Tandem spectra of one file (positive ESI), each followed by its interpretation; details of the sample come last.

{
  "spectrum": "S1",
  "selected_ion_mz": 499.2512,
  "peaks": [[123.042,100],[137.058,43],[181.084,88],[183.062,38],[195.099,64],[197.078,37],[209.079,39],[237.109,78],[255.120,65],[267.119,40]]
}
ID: Ion formula probably C23H40NaO10+. A better scan would help confirm this. Eluted at 13.1 min.

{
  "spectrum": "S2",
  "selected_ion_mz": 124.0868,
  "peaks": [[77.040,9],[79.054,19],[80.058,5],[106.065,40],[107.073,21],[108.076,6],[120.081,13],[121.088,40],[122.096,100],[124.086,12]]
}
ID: Ion formula probably C6H10N3+. A better scan would help confirm this. Some main peaks are unassigned, so the spectrum may be mixed. Eluted at 13.2 min.

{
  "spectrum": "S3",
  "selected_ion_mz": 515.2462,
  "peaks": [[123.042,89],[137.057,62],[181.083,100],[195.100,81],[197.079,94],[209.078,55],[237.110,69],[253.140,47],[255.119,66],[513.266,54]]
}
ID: Ion formula probably C21H35N6O9+. The call may need more than this one scan. Eluted at 13.0 min.

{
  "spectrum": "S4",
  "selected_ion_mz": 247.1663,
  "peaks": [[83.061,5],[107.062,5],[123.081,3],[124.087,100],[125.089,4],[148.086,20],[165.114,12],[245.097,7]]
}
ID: Ion formula probably C12H19N6+. Eluted at 13.1 min.
Annotated peaks: 83.061 C4H7N2+; 124.087 C6H10N3+; 148.086 C8H10N3+; 165.114 C8H13N4+

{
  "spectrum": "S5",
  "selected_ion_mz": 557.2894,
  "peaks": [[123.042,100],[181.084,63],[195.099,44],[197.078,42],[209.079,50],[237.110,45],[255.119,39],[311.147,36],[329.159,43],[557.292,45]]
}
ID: Ranked ion formulas (unconfirmed): C26H46NaO11+, score 0.09. Eluted at 13.0 min.

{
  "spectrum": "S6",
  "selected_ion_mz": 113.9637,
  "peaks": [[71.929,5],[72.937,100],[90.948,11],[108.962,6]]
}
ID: Reads as iron adduct ion (FeC2H4NO+). Eluted at 13.3 min.

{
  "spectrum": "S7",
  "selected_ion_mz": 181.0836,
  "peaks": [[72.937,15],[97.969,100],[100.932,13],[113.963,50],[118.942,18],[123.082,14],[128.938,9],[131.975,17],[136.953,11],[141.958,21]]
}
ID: Likely inorganic or metal-containing ion. Eluted at 13.4 min.

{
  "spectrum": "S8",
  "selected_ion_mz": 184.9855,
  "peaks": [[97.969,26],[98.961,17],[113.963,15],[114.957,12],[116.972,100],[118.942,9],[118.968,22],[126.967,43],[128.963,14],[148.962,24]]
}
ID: Likely inorganic or metal-containing ion. Eluted at 13.2 min.

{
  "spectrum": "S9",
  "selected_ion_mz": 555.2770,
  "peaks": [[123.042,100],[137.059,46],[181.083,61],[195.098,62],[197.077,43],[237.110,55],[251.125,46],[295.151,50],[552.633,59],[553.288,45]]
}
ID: Ranked ion formulas (unconfirmed): C26H44NaO11+, score 0.09. Eluted at 13.1 min.

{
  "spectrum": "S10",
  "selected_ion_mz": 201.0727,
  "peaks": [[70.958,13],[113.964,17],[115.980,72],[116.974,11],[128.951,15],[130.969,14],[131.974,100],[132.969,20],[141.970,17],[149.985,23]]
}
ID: Likely inorganic or metal-containing ion. Eluted at 13.3 min.

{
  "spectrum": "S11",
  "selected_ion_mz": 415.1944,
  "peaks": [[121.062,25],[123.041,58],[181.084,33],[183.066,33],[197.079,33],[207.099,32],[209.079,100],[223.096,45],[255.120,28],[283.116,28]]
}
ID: Ion formula probably C18H32NaO9+. Another ion of the same compound would help confirm this. Eluted at 13.1 min.
Annotated peaks: 121.062 C6H10NaO+; 207.099 C10H16NaO3+; 223.096 C12H15O4+; 283.116 C12H20NaO6+

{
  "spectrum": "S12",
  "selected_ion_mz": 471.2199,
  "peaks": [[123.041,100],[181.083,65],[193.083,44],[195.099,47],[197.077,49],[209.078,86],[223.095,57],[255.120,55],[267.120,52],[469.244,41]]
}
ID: Ranked ion formulas (unconfirmed): C21H36NaO10+, score 0.10. Eluted at 13.1 min.

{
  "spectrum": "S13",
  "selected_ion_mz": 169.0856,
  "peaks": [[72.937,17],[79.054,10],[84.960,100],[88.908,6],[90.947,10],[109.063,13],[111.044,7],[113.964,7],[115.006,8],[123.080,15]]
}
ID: Ion formula probably C9H13O3+. The call may need more than this one scan. Some main peaks are unassigned, so the spectrum may be mixed. Eluted at 13.3 min.

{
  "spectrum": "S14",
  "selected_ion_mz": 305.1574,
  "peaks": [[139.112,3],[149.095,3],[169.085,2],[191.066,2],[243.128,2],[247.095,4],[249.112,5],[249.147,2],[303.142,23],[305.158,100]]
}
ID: Ranked ion formulas (unconfirmed): C14H25O7+, score 0.12. Eluted at 13.0 min.

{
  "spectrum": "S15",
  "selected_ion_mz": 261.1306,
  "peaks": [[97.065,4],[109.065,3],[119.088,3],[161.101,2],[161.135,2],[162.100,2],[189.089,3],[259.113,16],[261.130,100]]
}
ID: Ranked ion formulas (unconfirmed): C16H21OS+, score 0.60. If C16H21OS+: fragments: 161.101 C8H17OS+, 119.088 C6H15S+, 109.065 C7H9O+, 97.065 C6H9O+. Eluted at 13.1 min.

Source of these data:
Organism or sample type: Homo sapiens
Acquired on: maXis
Method: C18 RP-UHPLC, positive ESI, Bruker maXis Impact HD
Material: feces (swab extract)
Extract: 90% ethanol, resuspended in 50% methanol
Project: feeding study
